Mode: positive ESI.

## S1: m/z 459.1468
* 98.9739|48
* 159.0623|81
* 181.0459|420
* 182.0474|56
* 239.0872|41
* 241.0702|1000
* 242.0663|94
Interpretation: Composition C18H28NaO12+; not identified further. This scan alone may not settle the call. Confidence 0.94. RT 3.2 min.
Annotated peaks: 159.0623 C5H12NaO4+; 241.0702 C11H13O6+

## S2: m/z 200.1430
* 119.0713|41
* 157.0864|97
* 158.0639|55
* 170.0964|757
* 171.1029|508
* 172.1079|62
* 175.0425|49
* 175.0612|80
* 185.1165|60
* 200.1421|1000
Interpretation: Ion formula probably C14H18N+. The call may need more than this one scan. Confidence 0.74. RT 3.4 min.
Annotated peaks: 170.0964 C12H12N+ loss of C2H6; 200.1421 precursor

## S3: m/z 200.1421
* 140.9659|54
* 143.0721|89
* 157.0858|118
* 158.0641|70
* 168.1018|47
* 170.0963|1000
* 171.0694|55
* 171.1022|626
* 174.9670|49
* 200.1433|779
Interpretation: By mass alone: 171.1022 C9H15O3+, 170.0963 C12H12N+, 157.0858 C8H13O3+. Formula: undetermined. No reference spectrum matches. RT 3.5 min.

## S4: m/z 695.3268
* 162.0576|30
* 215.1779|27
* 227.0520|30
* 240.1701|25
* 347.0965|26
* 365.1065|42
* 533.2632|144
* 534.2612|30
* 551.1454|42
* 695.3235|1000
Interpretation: Ion formula probably C33H52NaO14+. This scan alone may not settle the call. RT 5.1 min.

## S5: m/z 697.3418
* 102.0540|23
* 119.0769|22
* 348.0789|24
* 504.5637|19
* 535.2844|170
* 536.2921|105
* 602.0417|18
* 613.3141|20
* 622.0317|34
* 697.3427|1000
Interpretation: Ion formula probably C33H54NaO14+. This scan alone may not settle the call. RT 5.3 min.

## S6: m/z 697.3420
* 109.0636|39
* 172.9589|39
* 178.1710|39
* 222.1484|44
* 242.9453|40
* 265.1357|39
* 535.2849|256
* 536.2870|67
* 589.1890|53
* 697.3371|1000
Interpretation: Ion formula probably C33H54NaO14+. This scan alone may not settle the call. RT 5.3 min.

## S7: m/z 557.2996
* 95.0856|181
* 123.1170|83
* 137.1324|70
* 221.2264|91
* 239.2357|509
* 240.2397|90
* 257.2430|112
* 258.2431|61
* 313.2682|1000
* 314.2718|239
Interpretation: Ion formula probably C25H49O11S+. This scan alone may not settle the call. RT 5.9 min.

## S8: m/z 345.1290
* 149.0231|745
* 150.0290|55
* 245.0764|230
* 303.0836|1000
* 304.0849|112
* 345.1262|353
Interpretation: Tentative formulas, best first: C14H21N2O8+, score 0.25. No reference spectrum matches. RT 6.0 min.

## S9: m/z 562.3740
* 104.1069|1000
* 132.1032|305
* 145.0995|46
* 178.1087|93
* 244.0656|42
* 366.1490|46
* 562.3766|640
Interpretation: Likely LDGCC 22:6, CCC=CCC=CCC=CCC=CCC=CCC=CCCC(=O)OCC(O)COC(OCC[N+](C)(C)C)C(=O)[O-] or a close isomer (C32H51NO7, [M+H]+). This scan alone may not settle the call. Confidence 0.74. RT 6.1 min.
Structure candidates for C32H51NO7 [M+H]+, most likely first: LDGCC 22:6, CCC=CCC=CCC=CCC=CCC=CCC=CCCC(=O)OCC(O)COC(OCC[N+](C)(C)C)C(=O)[O-], p=0.74; other, p=0.26
Annotated peaks: 104.1069 C5H14NO+; 562.3766 precursor

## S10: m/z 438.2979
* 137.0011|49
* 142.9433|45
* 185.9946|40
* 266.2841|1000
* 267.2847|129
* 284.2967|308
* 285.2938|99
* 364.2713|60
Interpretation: Ion formula probably C21H45NO6P+. This scan alone may not settle the call. Confidence 0.75. RT 6.2 min.
Annotated peaks: 266.2841 C18H36N+

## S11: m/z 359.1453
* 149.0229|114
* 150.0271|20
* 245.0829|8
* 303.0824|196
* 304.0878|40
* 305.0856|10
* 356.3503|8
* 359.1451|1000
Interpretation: Losses from the precursor: C4H8 to 303.0824. Tentative formulas, best first: C15H23N2O8+, score 0.29. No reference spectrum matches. RT 6.4 min.

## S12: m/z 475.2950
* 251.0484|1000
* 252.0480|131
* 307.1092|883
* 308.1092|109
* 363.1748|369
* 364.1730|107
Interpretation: Tentative formulas, best first: C30H39N2O3+, score 0.09. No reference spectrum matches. RT 7.1 min.

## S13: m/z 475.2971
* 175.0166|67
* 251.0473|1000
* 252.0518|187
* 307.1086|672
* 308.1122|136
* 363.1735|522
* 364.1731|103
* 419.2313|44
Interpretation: Likely formula C28H43O4P ([M+H]+, ion C28H44O4P+). Class: Organic phosphoric acids and derivatives. Confidence 0.89. RT 7.2 min.
Structure candidates for C28H43O4P [M+H]+, most likely first: bis(2,4-ditert-butylphenyl) hydrogen phosphate, CC(C)(C)c1ccc(OP(=O)(O)Oc2ccc(C(C)(C)C)cc2C(C)(C)C)c(C(C)(C)C)c1, p=0.30; bis(2,6-ditert-butylphenyl) hydrogen phosphate, CC(C)(C)c1cccc(C(C)(C)C)c1OP(=O)(O)Oc1c(C(C)(C)C)cccc1C(C)(C)C, p=0.07; CC(C)(C)CC(C)(C)c1ccc(OP(=O)(O)Oc2ccc(C(C)(C)CC(C)(C)C)cc2)cc1, p=0.04; bis(3,5-ditert-butylphenyl) hydrogen phosphate, CC(C)(C)c1cc(OP(=O)(O)Oc2cc(C(C)(C)C)cc(C(C)(C)C)c2)cc(C(C)(C)C)c1, p=0.03; other, p=0.56
Annotated peaks: 175.0166 C6H8O4P+; 251.0473 C12H12O4P+; 307.1086 C16H20O4P+; 363.1735 C20H28O4P+

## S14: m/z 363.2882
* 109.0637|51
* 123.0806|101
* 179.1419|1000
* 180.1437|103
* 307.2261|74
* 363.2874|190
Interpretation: Ion formula probably C23H39O3+. This scan alone may not settle the call. RT 7.5 min.

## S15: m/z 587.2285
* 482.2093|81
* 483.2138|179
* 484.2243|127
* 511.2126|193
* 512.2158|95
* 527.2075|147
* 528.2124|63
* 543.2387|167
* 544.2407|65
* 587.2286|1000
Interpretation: Losses from the precursor: CO2 to 543.2387, C2H4O2 to 527.2075. Formula: undetermined. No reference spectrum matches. RT 7.6 min.

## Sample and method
Organism listed for the study: Coral
Acquired on: Q Exactive
Study: Coral Organelles
